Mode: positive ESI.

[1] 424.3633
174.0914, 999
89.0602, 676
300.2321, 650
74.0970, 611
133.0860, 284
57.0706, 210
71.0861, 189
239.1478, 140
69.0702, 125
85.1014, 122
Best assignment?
Composition C22H50NO6+; not identified further. Likely class: Organooxygen compounds. tR 10.9 min.
Fragment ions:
- 57.0706 C4H9+
- 69.0702 C5H9+
- 71.0861 C5H11+
- 85.1014 C6H13+

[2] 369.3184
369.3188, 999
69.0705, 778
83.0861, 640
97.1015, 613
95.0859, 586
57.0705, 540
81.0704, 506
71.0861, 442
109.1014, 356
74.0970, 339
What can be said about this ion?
Small ions: 109.1014 C8H13+, 97.1015 C7H13+, 95.0859 C7H11+, 83.0861 C6H11+, 81.0704 C6H9+, 74.0970 C4H12N+, 71.0861 C5H11+, 69.0705 C5H9+. tR 10.9 min.

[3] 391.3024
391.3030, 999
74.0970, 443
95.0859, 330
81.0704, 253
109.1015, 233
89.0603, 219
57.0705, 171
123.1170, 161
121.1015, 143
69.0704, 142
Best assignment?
Small ions: 123.1170 C9H15+, 121.1015 C9H13+, 109.1015 C8H13+, 95.0859 C7H11+, 89.0603 C4H9O2+, 81.0704 C6H9+, 74.0970 C4H12N+, 69.0704 C5H9+, 57.0705 C4H9+. tR 10.9 min.

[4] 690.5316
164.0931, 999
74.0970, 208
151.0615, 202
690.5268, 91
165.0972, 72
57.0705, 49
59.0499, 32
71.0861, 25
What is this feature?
Small ions: 164.0931 C7H10N5+, 151.0615 C6H7N4O+, 74.0970 C4H12N+. tR 10.9 min.

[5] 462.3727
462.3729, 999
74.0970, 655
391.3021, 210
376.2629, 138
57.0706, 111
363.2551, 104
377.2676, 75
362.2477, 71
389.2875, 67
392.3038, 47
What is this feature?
Small ions: 74.0970 C4H12N+. tR 10.9 min.

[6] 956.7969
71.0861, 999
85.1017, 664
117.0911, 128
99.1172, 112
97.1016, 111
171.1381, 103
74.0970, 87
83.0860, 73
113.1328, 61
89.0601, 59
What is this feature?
Small ions: 171.1381 C10H19O2+, 117.0911 C6H13O2+, 113.1328 C8H17+, 99.1172 C7H15+, 97.1016 C7H13+, 89.0601 C4H9O2+, 85.1017 C6H13+, 83.0860 C6H11+, 74.0970 C4H12N+, 71.0861 C5H11+. tR 10.9 min.

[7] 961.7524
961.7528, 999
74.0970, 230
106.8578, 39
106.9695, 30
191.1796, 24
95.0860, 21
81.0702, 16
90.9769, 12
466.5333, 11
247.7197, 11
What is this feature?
Small ions: 95.0860 C7H11+, 81.0702 C6H9+, 74.0970 C4H12N+. tR 10.9 min.

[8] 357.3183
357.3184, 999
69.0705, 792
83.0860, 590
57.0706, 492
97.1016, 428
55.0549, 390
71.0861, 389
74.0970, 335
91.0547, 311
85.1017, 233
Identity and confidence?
Small ions: 97.1016 C7H13+, 91.0547 C7H7+, 85.1017 C6H13+, 83.0860 C6H11+, 74.0970 C4H12N+, 71.0861 C5H11+, 69.0705 C5H9+. tR 10.9 min.

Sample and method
Source given for the study: environmental samples
Acquired on: Q Exactive HF
Preparation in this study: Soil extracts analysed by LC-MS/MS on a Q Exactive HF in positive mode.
Sample: material: forest soil; method: positive mode LC-MS/MS, Q Exactive HF; setting: forest
Title: Tuebingen Forest Soil Meta-Metabolome
MassIVE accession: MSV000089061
